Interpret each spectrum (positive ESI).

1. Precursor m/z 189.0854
42.0344 4 C2H4N+ (C5H9NO4 lost)
56.0500 100 C3H6N+ (C4H7NO4 lost)
58.0658 7 C3H8N+ (C4H5NO4 lost)
70.0648 5 C4H8N+ (C3H5NO4 lost)
74.0605 11 C3H8NO+ (C4H5NO3 lost)
102.0547 96 C4H8NO2+ (C3H5NO2 lost)
130.0728 5
Which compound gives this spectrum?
Likely formula C7H12N2O4 ([M+H]+, ion C7H13N2O4+).
Ranked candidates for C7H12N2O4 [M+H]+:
- 2-[3-(carboxymethyl)imidazolidin-1-yl]acetic acid, O=C(O)CN1CCN(CC(=O)O)C1, p=0.28
- other, p=0.72

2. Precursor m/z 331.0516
43.0174 4 C2H3O+
43.0548 30 C3H7+
57.0334 100 C3H5O+
89.0576 20
102.0917 50 C5H12NO+
122.0970 54 C8H12N+
123.1097 33
228.9041 10
296.2221 64
303.1495 8
312.3156 5
What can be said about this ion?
Likely EDTA, O=C(O)CN(CCN(CC(=O)O)CC(=O)O)CC(=O)O (C10H16N2O8, [M+K]+). This ion alone may not settle the call.

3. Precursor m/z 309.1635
59.0489 17 C3H7O+
69.0690 14 C5H9+
84.0803 90 C5H10N+
96.0440 13 C5H6NO+
96.0888 15
112.0379 11 C5H6NO2+ (C7H19NO5 lost)
113.1068 12 C6H13N2+ (C6H12O7 lost)
119.0468 23
126.0556 23 C6H8NO2+ (C6H17NO5 lost)
128.0714 44 C6H10NO2+ (C6H15NO5 lost)
130.0856 27 C6H12NO2+ (C6H13NO5 lost)
142.0733 13
164.1081 25 C10H14NO+ (C2H11NO6 lost)
225.1213 100 C11H17N2O3+ (CH8O4 lost)
227.1358 14
246.1321 14 C11H20NO5+ (CH5NO2 lost)
273.1427 58 C12H21N2O5+ (2 H2O lost)
309.1632 17 C12H25N2O7+ precursor
Best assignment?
Tentatively fructosyl-lysine, NC(CCCCNCC(=O)C(O)C(O)C(O)CO)C(=O)O (C12H24N2O7, [M+H]+).

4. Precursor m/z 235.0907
42.0341 4 C2H4N+ (C6H11NO6 lost)
56.0500 68 C3H6N+ (C5H9NO6 lost)
86.0604 13 C4H8NO+ (C4H7NO5 lost)
88.0383 7 C3H6NO2+ (C5H9NO4 lost)
102.0550 100 C4H8NO2+ (C4H7NO4 lost)
114.0549 8 C5H8NO2+ (C3H7NO4 lost)
132.0652 48 C5H10NO3+ (C3H5NO3 lost)
160.0611 20 C6H10NO4+ (C2H5NO2 lost)
189.0862 9 C7H13N2O4+ (CH2O2 lost)
Annotation?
Tentatively Ethylenediaminetriacetic acid, O=C(O)CNCCN(CC(=O)O)CC(=O)O (C8H14N2O6, [M+H]+).
Ranked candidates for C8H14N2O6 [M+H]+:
- Ethylenediaminetriacetic acid, O=C(O)CNCCN(CC(=O)O)CC(=O)O, p=0.70
- other, p=0.30

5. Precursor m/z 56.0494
40.0181 5 C2H2N+ (CH4 lost)
41.0266 89
56.0497 100 C3H6N+ precursor
What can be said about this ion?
Ion formula probably C3H6N+. May be an in-source fragment.

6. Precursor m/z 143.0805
42.0341 11 C2H4N+ (C4H7NO2 lost)
44.0496 31 C2H6N+ (C4H5NO2 lost)
56.0500 100 C3H6N+ (C3H5NO2 lost)
58.0653 52 C3H8N+ (C3H3NO2 lost)
70.0653 48 C4H8N+ (C2H3NO2 lost)
74.0605 4 C3H8NO+ (C3H3NO lost)
84.0695 7
86.0601 6 C4H8NO+ (C2H3NO lost)
87.0629 9
97.0758 17 C5H9N2+ (CH2O2 lost)
98.0834 25
99.0919 5 C5H11N2+ (CO2 lost)
100.0391 10 C4H6NO2+ (C2H5N lost)
143.0788 29
What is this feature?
Likely formula C6H10N2O2 ([M+H]+, ion C6H11N2O2+).

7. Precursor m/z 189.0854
42.0343 5 C2H4N+ (C5H9NO4 lost)
56.0501 95 C3H6N+ (C4H7NO4 lost)
58.0650 15 C3H8N+ (C4H5NO4 lost)
71.0622 6
74.0599 16 C3H8NO+ (C4H5NO3 lost)
102.0550 100 C4H8NO2+ (C3H5NO2 lost)
130.0737 12
Best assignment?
Likely formula C7H12N2O4 ([M+H]+, ion C7H13N2O4+). Class: Carboxylic acids and derivatives.
Ranked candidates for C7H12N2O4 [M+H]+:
- 2-[3-(carboxymethyl)imidazolidin-1-yl]acetic acid, O=C(O)CN1CCN(CC(=O)O)C1, p=0.28
- other, p=0.72

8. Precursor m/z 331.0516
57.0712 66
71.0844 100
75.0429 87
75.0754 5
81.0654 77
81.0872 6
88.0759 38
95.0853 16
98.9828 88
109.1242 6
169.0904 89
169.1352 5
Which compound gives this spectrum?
Low-mass fragments fit 88.0759 C4H10NO+, 75.0429 C3H7O2+, 71.0844 C5H11+, 57.0712 C4H9+. Tentative formulas, best first: C8H16N2O10P+, score 0.18. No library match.

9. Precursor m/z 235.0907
56.0502 58 C3H6N+ (C5H9NO6 lost)
60.0445 7 C2H6NO+ (C6H9NO5 lost)
86.0618 5
88.0396 5 C3H6NO2+ (C5H9NO4 lost)
102.0550 100 C4H8NO2+ (C4H7NO4 lost)
103.0594 5
114.0539 8 C5H8NO2+ (C3H7NO4 lost)
130.0733 5
132.0656 36 C5H10NO3+ (C3H5NO3 lost)
160.0581 26
189.0830 9
Annotation?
Tentatively Ethylenediaminetriacetic acid, O=C(O)CNCCN(CC(=O)O)CC(=O)O (C8H14N2O6, [M+H]+). Class: Carboxylic acids and derivatives.
Ranked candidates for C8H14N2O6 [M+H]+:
- Ethylenediaminetriacetic acid, O=C(O)CNCCN(CC(=O)O)CC(=O)O, p=0.70
- other, p=0.30

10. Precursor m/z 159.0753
42.0335 12 C2H4N+ (C4H7NO3 lost)
45.0341 16 C2H5O+ (C4H6N2O2 lost)
56.0479 20 C3H6N+ (C3H5NO3 lost)
60.0444 11 C2H6NO+ (C4H5NO2 lost)
67.0542 11 C5H7+ (CH4N2O3 lost)
74.0599 18 C3H8NO+ (C3H3NO2 lost)
83.0581 12
84.0682 12
86.0628 6
102.0546 24 C4H8NO2+ (C2H3NO lost)
129.0651 100 C5H9N2O2+ (CH2O lost)
132.0639 10 C5H10NO3+ (HCN lost)
159.0764 19 C6H11N2O3+ precursor
Annotation?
Likely formula C6H10N2O3 ([M+H]+, ion C6H11N2O3+).

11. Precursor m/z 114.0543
41.0387 15 C3H5+ (C2H3NO2 lost)
42.0339 24 C2H4N+ (C3H4O2 lost)
43.0186 31 C2H3O+ (C3H5NO lost)
55.0412 52
56.0497 100 C3H6N+ (C2H2O2 lost)
58.0289 40 C2H4NO+ (C3H4O lost)
58.9950 7
59.0114 23 C2H3O2+ (C3H5N lost)
68.0486 27 C4H6N+ (CH2O2 lost)
69.9487 13
70.0640 31 C4H8N+ (CO2 lost)
86.0577 23
114.0552 10 C5H8NO2+ precursor
What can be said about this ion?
Likely formula C5H7NO2 ([M+H]+, ion C5H8NO2+).
Ranked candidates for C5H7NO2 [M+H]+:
- N-Methylsuccinimide, CN1C(=O)CCC1=O, p=0.33
- 2-ethylidene-1,3-oxazolidin-4-one, CC=C1NC(=O)CO1, p=0.03
- other, p=0.64

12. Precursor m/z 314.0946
72.0815 8 C4H10N+
124.0379 8
129.1024 5 C6H13N2O+ (C4H4NNaO6 lost)
136.0354 5
137.1036 23 C6H14N2Na+ (C4H3NO7 lost)
138.0525 11 C5H9NNaO2+ (C5H8N2O5 lost)
151.1117 8
181.0933 8 C7H14N2NaO2+ (C3H3NO5 lost)
182.0411 100
195.0732 11 C7H12N2NaO3+ (C3H5NO4 lost)
211.0672 5 C7H12N2NaO4+ (C3H5NO3 lost)
239.0611 19 C8H12N2NaO5+ (C2H5NO2 lost)
253.0612 7
255.0817 6
256.0677 9
256.1046 5
257.0722 48 C8H14N2NaO6+ (C2H3NO lost)
314.0938 82 C10H17N3NaO7+ precursor
What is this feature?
Likely formula C10H17N3O7 ([M+Na]+, ion C10H17N3NaO7+).
Ranked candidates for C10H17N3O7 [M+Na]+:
- NC(=O)CN(CCN(CC(=O)O)CC(=O)O)CC(=O)O, p=0.53
- O=C(O)CNC(=O)CNCCN(CC(=O)O)CC(=O)O (in silico), p=0.04
- other, p=0.43

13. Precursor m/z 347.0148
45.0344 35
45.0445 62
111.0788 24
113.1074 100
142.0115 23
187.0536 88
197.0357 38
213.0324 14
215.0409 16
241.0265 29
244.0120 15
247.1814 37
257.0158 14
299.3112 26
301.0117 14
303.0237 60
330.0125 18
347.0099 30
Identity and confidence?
Losses from the precursor: CO2 to 303.0237, CH2O2 to 301.0117. Low-mass fragments fit 113.1074 C6H13N2+, 45.0344 C2H5O+. No confident formula. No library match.

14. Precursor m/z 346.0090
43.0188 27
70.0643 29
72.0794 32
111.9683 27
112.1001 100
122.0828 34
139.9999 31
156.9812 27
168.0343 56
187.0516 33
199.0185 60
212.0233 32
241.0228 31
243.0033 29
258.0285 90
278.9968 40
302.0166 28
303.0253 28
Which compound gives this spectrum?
Low-mass fragments fit 72.0794 C4H10N+, 70.0643 C4H8N+, 43.0188 C2H3O+. Commonly read as 70.0643 (proline immonium), though other structures fit. No confident formula. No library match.

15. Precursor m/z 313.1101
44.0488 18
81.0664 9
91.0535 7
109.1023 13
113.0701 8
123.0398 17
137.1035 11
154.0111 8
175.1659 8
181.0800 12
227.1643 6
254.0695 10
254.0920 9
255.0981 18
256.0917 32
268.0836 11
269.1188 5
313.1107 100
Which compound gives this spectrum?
Low-mass fragments fit 109.1023 C8H13+, 44.0488 C2H6N+. No confident formula. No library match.

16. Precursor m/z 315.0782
45.0453 6
58.0651 5 C3H8N+
106.0884 5
120.0411 4 C5H7NNaO+ (C5H9NO7 lost)
177.0896 3 C9H14NaO2+ (CH2N2O6 lost)
181.0548 4
182.0415 32 C6H9NNaO4+ (C4H7NO4 lost)
184.0432 10
216.0940 7
239.0589 3
253.0719 6
255.0463 7 C9H12NaO7+ (CH4N2O lost)
256.0495 2
257.0721 22 C8H14N2NaO6+ (C2H2O2 lost)
258.0710 6
288.0748 10
298.1820 2
315.0794 100 C10H16N2NaO8+ precursor
What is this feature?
Likely EDTA, O=C(O)CN(CCN(CC(=O)O)CC(=O)O)CC(=O)O (C10H16N2O8, [M+Na]+).
Ranked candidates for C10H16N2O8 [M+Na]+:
- EDTA, O=C(O)CN(CCN(CC(=O)O)CC(=O)O)CC(=O)O, p=0.71
- other, p=0.29

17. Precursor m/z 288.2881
45.0436 12
57.0336 10 C3H5O+
88.0751 16 C4H10NO+
106.0864 54 C4H12NO2+ (C13H26 lost)
121.1010 13 C9H13+ (C8H25NO2 lost)
166.0529 2
179.1036 12
208.0473 14
226.2495 7
232.0768 6
242.2430 8
266.0572 6
270.2772 18 C17H36NO+ (H2O lost)
288.2874 100 C17H38NO2+ precursor
Which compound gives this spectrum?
Ion formula probably C17H38NO2+.

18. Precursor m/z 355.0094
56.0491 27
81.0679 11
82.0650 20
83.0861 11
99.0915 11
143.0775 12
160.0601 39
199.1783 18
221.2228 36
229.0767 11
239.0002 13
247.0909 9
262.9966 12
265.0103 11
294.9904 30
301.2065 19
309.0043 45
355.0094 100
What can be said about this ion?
Losses from the precursor: CH2O2 to 309.0043, C2H4O2 to 294.9904. Low-mass fragments fit 99.0915 C5H11N2+, 83.0861 C6H11+, 56.0491 C3H6N+. No confident formula. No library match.

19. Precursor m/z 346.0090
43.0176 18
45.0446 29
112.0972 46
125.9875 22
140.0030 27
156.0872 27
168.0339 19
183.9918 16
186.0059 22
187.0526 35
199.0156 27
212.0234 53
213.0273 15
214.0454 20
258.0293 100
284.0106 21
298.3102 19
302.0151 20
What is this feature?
Low-mass fragments fit 43.0176 C2H3O+. No confident formula. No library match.

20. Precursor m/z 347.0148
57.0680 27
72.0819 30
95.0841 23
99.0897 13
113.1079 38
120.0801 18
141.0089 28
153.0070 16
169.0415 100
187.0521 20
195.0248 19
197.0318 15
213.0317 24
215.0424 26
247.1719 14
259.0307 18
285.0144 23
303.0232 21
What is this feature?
Low-mass fragments fit 113.1079 C6H13N2+, 72.0819 C4H10N+. No confident formula. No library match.

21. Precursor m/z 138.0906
41.0392 8 C3H5+ (C5H7NO lost)
54.0470 6
67.0549 7 C5H7+ (C3H5NO lost)
77.0372 11 C6H5+ (C2H7NO lost)
79.0536 8 C6H7+ (C2H5NO lost)
95.0723 26
96.0808 31 C6H10N+ (C2H2O lost)
97.0753 5
109.0863 9
121.0887 71
138.0918 100 C8H12NO+ precursor
What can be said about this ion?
Likely formula C8H11NO ([M+H]+, ion C8H12NO+).
Ranked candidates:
- 2,4,6-Trimethylpyridine 1-oxide, Cc1cc(C)[n+]([O-])c(C)c1 as [M+H]+, p=0.25
- 1-hydroxy-2,4,5-trimethylpyridin-1-ium, Cc1cc(C)[n+](O)cc1C as [M]+, p=0.13
- 1-hydroxy-2,3,6-trimethylpyridin-1-ium, Cc1ccc(C)[n+](O)c1C as [M]+, p=0.09
- 1-hydroxy-2,3,4-trimethylpyridin-1-ium, Cc1cc[n+](O)c(C)c1C as [M]+, p=0.07
- 2,3,5-trimethyl-1-oxidopyridin-1-ium, Cc1cc(C)c(C)[n+]([O-])c1 as [M+H]+, p=0.04
- other, p=0.42

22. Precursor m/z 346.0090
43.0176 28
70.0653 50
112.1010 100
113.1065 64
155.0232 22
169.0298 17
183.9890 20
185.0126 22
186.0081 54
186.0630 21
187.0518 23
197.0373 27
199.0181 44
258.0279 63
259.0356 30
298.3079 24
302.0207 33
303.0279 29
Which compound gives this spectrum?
Losses from the precursor: CO2 to 302.0207. Low-mass fragments fit 113.1065 C6H13N2+, 70.0653 C4H8N+, 43.0176 C2H3O+. Commonly read as 70.0653 (proline immonium), though other structures fit. No confident formula. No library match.

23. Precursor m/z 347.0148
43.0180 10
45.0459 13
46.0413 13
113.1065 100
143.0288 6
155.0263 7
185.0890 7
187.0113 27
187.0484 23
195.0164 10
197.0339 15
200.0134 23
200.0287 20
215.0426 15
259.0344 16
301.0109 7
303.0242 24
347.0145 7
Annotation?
Losses from the precursor: CO2 to 303.0242. Low-mass fragments fit 113.1065 C6H13N2+, 43.0180 C2H3O+. No confident formula. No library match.

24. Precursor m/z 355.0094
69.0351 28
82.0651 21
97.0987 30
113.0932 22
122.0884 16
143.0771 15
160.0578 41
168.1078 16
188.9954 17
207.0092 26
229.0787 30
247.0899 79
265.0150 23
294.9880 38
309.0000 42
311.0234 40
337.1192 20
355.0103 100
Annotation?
Losses from the precursor: C2H4O2 to 294.9880. No confident formula. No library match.

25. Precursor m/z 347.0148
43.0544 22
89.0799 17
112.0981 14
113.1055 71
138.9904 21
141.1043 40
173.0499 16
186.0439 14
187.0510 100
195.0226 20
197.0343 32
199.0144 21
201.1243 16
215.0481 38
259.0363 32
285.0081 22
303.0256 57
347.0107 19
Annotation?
Losses from the precursor: CO2 to 303.0256. Low-mass fragments fit 43.0544 C3H7+. No confident formula. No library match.

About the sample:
Species: Homo sapiens
Mass spectrometer: 6545 Q-TOF LC/MS
Dataset: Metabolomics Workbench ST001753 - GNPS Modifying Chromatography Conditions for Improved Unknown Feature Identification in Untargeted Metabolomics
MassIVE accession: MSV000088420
